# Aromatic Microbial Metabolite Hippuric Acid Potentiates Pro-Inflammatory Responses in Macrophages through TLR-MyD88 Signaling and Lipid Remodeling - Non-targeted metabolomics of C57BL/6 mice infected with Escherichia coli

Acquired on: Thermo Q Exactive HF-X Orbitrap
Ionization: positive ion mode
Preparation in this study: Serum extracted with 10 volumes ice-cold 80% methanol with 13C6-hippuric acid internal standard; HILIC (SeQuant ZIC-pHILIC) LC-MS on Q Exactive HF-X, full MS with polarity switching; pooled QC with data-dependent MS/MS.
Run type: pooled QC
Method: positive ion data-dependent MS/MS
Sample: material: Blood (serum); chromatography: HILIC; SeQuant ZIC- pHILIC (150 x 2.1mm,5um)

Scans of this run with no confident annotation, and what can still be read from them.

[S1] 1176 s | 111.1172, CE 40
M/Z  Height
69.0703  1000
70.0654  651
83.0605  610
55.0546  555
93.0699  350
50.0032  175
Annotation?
Precursor loses C3H6 to 69.0703, C4H8 to 55.0546. By mass alone: 69.0703 C5H9+, 55.0546 C4H7+. No confident formula. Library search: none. The spectrum may be mixed.

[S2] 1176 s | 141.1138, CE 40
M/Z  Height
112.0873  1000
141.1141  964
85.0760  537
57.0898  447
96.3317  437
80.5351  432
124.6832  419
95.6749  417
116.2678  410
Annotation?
[M+H]+ of C6H12N4; probably Methenamine, C1N2CN3CN1CN(C2)C3 or a near isomer. Much of the strong signal is not assigned to this ion. The spectrum may be mixed.

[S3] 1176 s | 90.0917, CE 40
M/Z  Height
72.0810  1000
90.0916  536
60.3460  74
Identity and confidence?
Composition C4H12NO+; not identified further. This scan alone may not settle the call.
Structure candidates for C4H11NO [M+H]+, most likely first: 0.27 Dimethylethanolamine, CN(C)CCO | 0.04 2-(ethylamino)ethanol, CCNCCO | 0.69 none of these
Fragment ions: 72.0810 C4H10N+ loss of H2O | 90.0916 C4H12NO+ precursor

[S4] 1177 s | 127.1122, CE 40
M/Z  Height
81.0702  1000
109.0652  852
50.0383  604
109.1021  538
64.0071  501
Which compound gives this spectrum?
Composition C8H15O+; not identified further. The spectrum may be mixed.

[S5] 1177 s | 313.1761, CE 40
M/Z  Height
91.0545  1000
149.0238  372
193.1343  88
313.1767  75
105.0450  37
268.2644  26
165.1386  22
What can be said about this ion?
Candidate ion formulas, none certain: C15H25N2O5+ (92% of fragment height). If right, neutral C15H24N2O5, [M+H]+. Under C15H25N2O5+: main product ions: 193.1343 C11H17N2O+, 149.0238 C8H5O3+, 91.0545 C7H7+. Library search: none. The spectrum may be mixed.

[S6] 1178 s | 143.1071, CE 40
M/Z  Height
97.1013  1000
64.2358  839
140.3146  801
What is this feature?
Composition C8H15O2+; not identified further. This scan alone may not settle the call. The spectrum may be mixed.

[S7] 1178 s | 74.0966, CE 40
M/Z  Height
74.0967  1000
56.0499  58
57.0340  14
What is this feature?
Composition C4H12N+; not identified further. The spectrum may be mixed.

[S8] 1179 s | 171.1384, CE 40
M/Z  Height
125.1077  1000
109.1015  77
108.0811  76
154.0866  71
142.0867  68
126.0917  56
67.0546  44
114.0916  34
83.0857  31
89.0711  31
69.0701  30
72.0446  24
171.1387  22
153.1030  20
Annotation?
Ion formula probably C10H19O2+. The spectrum may be mixed.

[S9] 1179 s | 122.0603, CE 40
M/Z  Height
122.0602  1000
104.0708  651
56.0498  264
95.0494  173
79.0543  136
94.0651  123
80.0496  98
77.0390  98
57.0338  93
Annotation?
C7H8NO+; most likely C7H7NO as [M+H]+. No structure assigned. The spectrum may be mixed.
Fragment ions: 56.0498 C3H6N+ loss of C4H2O | 57.0338 C3H5O+ loss of C4H3N | 77.0390 C6H5+ loss of CH3NO | 79.0543 C6H7+ loss of HNCO | 80.0496 C5H6N+ loss of C2H2O | 94.0651 C6H8N+ loss of CO | 95.0494 C6H7O+ loss of HCN | 122.0602 C7H8NO+ precursor

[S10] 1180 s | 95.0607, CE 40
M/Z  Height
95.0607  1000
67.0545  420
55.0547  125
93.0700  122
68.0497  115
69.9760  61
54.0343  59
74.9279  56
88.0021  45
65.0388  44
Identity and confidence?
C5H7N2+; most likely C5H6N2 as [M+H]+. No structure assigned. The spectrum may be mixed.

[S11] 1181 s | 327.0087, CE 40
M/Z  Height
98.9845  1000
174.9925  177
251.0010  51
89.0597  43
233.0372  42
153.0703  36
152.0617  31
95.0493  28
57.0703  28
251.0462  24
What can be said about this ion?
Ion formula probably C9H19Cl3O4P+. Likely class: Organic phosphoric acids and derivatives.
Structure candidates for C9H18Cl3O4P [M+H]+, most likely first: 0.30 Tris(1-chloro-2-propyl)phosphate, CC(CCl)OP(=O)(OC(C)CCl)OC(C)CCl | 0.04 Tris(2-chloropropyl) phosphate, CC(Cl)COP(=O)(OCC(C)Cl)OCC(C)Cl | 0.66 none of these

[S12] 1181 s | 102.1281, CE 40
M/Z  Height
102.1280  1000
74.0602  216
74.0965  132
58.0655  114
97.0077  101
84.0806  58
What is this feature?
C6H16N+; most likely C6H15N as [M+H]+. No structure assigned. The spectrum may be mixed.

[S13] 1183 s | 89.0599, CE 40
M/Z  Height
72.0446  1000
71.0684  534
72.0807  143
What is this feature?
Ion formula probably C4H9O2+. Possibly formed in the source.

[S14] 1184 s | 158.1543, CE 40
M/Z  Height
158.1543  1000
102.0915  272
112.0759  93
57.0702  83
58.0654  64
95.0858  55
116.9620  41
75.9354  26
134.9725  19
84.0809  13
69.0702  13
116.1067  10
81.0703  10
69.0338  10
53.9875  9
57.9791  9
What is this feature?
C9H20NO+; most likely C9H19NO as [M+H]+. No structure assigned.
Fragment ions: 57.0702 C4H9+ | 58.0654 C3H8N+ | 69.0702 C5H9+ loss of C4H11NO | 84.0809 C5H10N+ loss of C4H10O | 95.0858 C7H11+ loss of C2H9NO | 102.0915 C5H12NO+ loss of C4H8 | 158.1543 C9H20NO+ precursor

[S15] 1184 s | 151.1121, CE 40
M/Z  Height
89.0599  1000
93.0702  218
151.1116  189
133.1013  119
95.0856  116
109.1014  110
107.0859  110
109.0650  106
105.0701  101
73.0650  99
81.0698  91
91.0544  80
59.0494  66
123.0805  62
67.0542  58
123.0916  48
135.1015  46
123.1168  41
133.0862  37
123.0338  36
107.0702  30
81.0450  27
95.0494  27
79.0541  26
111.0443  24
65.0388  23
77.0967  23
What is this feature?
Composition C10H15O+; not identified further. The spectrum may be mixed.

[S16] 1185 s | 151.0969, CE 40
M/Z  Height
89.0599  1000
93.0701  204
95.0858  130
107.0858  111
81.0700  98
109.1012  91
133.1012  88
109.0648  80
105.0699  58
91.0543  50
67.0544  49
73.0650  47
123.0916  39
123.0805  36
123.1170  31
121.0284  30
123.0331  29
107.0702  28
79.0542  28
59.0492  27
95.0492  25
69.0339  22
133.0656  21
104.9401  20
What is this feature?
Tentatively Triethylene glycol, OCCOCCOCCO or a related isomer (C6H14O4, [M+H]+). Likely class: Organooxygen compounds.
Structure candidates for C6H14O4 [M+H]+, most likely first: 0.46 Triethylene glycol, OCCOCCOCCO | 0.54 none of these
Fragment ions: 67.0544 C5H7+ loss of CH8O4 | 73.0650 C4H9O+ loss of C2H6O3 | 89.0599 C4H9O2+ loss of C2H6O2
